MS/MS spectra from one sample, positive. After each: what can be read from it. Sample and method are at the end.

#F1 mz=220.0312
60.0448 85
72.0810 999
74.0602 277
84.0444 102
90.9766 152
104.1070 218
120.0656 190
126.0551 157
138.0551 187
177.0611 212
Low-mass fragments fit 84.0444 C4H6NO+. No confident formula. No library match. RT = 21 s

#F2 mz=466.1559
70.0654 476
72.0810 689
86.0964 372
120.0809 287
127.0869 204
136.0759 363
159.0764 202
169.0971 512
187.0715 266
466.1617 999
Low-mass fragments fit 120.0809 C8H10N+, 86.0964 C5H12N+, 72.0810 C4H10N+, 70.0654 C4H8N+. Often a marker: 120.0809 (phenylalanine immonium), 86.0964 (leucine or isoleucine immonium), 70.0654 (proline immonium); isomers are possible. No confident formula. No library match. RT = 96 s

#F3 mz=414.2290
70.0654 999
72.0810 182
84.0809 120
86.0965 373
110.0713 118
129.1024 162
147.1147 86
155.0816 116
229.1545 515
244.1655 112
Low-mass fragments fit 86.0965 C5H12N+, 84.0809 C5H10N+, 72.0810 C4H10N+, 70.0654 C4H8N+. Often a marker: 86.0965 (leucine or isoleucine immonium), 70.0654 (proline immonium); isomers are possible. No confident formula. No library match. RT = 91 s

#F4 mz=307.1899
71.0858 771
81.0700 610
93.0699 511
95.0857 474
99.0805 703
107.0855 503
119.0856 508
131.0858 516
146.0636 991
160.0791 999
Best ion formula, uncertain: C18H27O4+. RT = 217 s.
Peaks: 71.0858: C5H11+; 81.0700: C6H9+; 93.0699: C7H9+; 95.0857: C7H11+; 99.0805: C6H11O+; 107.0855: C8H11+; 119.0856: C9H11+; 131.0858: C10H11+

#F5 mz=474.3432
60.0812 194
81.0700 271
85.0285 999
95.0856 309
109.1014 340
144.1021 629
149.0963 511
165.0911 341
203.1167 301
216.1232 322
Tentative formulas, best first: C25H48NO7+ 0.53. If C25H48NO7+: main product ions: 216.1232 C10H18NO4+, 165.0911 C10H13O2+, 149.0963 C10H13O+, 144.1021 C7H14NO2+, 109.1014 C8H13+, 95.0856 C7H11+, 85.0285 C4H5O2+, 81.0700 C6H9+, 60.0812 C3H10N+. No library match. RT = 309 s

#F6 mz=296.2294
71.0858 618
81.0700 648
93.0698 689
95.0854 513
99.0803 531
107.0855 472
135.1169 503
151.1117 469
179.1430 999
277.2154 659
A weak lead: FA 18:3;O, C18H30O3, [M+H]+. The selected precursor is its M+1 isotope peak. RT = 319 s

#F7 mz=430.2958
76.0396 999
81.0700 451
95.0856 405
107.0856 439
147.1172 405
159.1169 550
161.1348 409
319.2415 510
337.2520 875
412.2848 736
Ion formula C26H40NO4+; adduct and structure open. A better scan would help confirm this. RT = 215 s.
Peaks: 76.0396: C2H6NO2+; 81.0700: C6H9+; 95.0856: C7H11+; 107.0856: C8H11+; 147.1172: C11H15+; 159.1169: C12H15+; 319.2415: C24H31+; 337.2520: C24H33O+; 412.2848: C26H38NO3+

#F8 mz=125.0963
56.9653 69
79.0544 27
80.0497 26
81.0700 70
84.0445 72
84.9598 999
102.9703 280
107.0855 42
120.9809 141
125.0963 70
Ion C8H13O+, likely [M+H]+ of C8H12O; structure open. Some main peaks are unassigned, so the spectrum may be mixed. RT = 130 s

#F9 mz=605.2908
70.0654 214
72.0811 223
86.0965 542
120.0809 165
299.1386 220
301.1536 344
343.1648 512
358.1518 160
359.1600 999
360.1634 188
Low-mass fragments fit 120.0809 C8H10N+, 86.0965 C5H12N+, 72.0811 C4H10N+, 70.0654 C4H8N+. Often a marker: 120.0809 (phenylalanine immonium), 86.0965 (leucine or isoleucine immonium), 70.0654 (proline immonium); isomers are possible. No confident formula. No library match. RT = 196 s

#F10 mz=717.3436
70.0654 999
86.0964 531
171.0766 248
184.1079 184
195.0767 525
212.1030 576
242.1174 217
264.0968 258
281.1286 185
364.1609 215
Low-mass fragments fit 86.0964 C5H12N+, 70.0654 C4H8N+. Often a marker: 86.0964 (leucine or isoleucine immonium), 70.0654 (proline immonium); isomers are possible. No confident formula. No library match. RT = 101 s

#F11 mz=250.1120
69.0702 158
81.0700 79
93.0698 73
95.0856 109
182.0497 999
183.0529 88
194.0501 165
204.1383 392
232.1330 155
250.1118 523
Tentatively N-(3-methylbut-2-enyl)-2-methylsulfanyl-7H-purin-6-amine, CSc1nc(NCC=C(C)C)c2[nH]cnc2n1 (C11H15N5S, [M+H]+). Class: Imidazopyrimidines. RT = 226 s.
Possible structures for C11H15N5S [M+H]+ (probability): N-(3-methylbut-2-enyl)-2-methylsulfanyl-7H-purin-6-amine, CSc1nc(NCC=C(C)C)c2[nH]cnc2n1, p=64%; not listed, p=36%
Peaks: 69.0702: C5H9+; 81.0700: C6H9+; 93.0698: C7H9+; 95.0856: C7H11+; 182.0497: C6H8N5S+; 194.0501: C7H8N5S+; 204.1383: C11H16N4+•; 250.1118: precursor

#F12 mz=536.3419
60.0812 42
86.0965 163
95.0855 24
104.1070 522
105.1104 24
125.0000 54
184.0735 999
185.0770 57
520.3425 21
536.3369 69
Low-mass fragments fit 104.1070 C5H14NO+, 86.0965 C5H12N+. Often a marker: 104.1070 (choline); isomers are possible. No confident formula. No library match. RT = 284 s

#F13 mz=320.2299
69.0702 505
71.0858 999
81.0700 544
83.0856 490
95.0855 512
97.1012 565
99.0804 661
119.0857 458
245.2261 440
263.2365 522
Best ion formula, uncertain: C20H31O3+. The selected precursor is its M+1 isotope peak. RT = 321 s

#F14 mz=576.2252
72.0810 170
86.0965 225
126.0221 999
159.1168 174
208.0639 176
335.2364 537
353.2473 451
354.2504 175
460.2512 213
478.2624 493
Best ion formula, uncertain: C26H42NO9S2+. Class: Steroids and steroid derivatives. RT = 214 s.
Peaks: 72.0810: C4H10N+; 86.0965: C5H12N+; 126.0221: C2H8NO3S+; 159.1168: C12H15+; 208.0639: C7H14NO4S+; 335.2364: C24H31O+; 353.2473: C24H33O2+; 460.2512: C22H38NO9+; 478.2624: C26H40NO5S+

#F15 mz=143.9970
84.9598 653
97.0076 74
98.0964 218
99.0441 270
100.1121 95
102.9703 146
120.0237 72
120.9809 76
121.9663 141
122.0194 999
Likely inorganic or metal-containing ion. A better scan would help confirm this. RT = 540 s

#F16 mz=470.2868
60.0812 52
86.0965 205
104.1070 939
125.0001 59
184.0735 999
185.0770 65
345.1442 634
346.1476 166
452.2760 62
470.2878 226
A weak lead: LPC 13:0;O, C21H44NO8P, [M+H]+. RT = 214 s.
Peaks: 60.0812: C3H10N+; 86.0965: C5H12N+; 104.1070: C5H14NO+; 125.0001: C2H6O4P+; 184.0735: C5H15NO4P+; 452.2760: C21H43NO7P+; 470.2878: precursor

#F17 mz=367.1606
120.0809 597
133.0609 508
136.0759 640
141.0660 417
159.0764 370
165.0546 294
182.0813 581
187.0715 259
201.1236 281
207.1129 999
[M+H]+ of C16H22N4O6; a weak lead is Ser-Phe-Asn, NC(=O)CC(NC(=O)C(Cc1ccccc1)NC(=O)C(N)CO)C(=O)O or something close to it. RT = 39 s.
Possible structures for C16H22N4O6 [M+H]+ (probability): Ser-Phe-Asn, NC(=O)CC(NC(=O)C(Cc1ccccc1)NC(=O)C(N)CO)C(=O)O, p=53%; not listed, p=47%
Peaks: 120.0809: C8H10N+; 133.0609: C4H9N2O3+; 136.0759: C8H10NO+; 141.0660: C6H9N2O2+; 159.0764: C6H11N2O3+; 165.0546: C9H9O3+; 182.0813: C9H12NO3+; 187.0715: C7H11N2O4+; 201.1236: C9H17N2O3+; 207.1129: C11H15N2O2+

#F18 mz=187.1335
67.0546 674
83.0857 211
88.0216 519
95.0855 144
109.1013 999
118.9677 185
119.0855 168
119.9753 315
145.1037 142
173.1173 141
Ion C10H19O3+, likely [M+H]+ of C10H18O3; structure open. A better scan would help confirm this. RT = 323 s.
Possible structures for C10H18O3 [M+H]+ (probability): Methyl 9-oxononanoate, COC(=O)CCCCCCCC=O, p=30%; not listed, p=70%
Peaks: 67.0546: C5H7+; 83.0857: C6H11+; 95.0855: C7H11+; 109.1013: C8H13+; 119.0855: C9H11+; 173.1173: C9H17O3+

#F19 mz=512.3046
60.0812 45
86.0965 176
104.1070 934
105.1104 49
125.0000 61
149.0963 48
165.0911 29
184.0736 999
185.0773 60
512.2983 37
Low-mass fragments fit 104.1070 C5H14NO+, 86.0965 C5H12N+. Often a marker: 104.1070 (choline); isomers are possible. No confident formula. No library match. RT = 255 s

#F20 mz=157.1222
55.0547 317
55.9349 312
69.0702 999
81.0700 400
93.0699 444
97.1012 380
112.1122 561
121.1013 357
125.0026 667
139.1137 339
Precursor loses C2H4O2 to 97.1012. Low-mass fragments fit 112.1122 C7H14N+, 97.1012 C7H13+, 81.0700 C6H9+, 69.0702 C5H9+, 55.0547 C4H7+. No confident formula. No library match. RT = 227 s

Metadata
Organism or sample type: Mus musculus
Acquired on: Q-Exactive
Preparation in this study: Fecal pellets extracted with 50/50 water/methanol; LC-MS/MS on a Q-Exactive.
Run details: cage: 12; genotype: LDLR knockout; medium: high-fat diet; treatment: room air control; setting: On counter; extract: 50/50 water/methanol; time: collection 4; latitude and longitude as deposited: 32.84 N, 117.26 W; material: feces; dose: 4 weeks
Project: Mouse Fecal Metabolites
Repository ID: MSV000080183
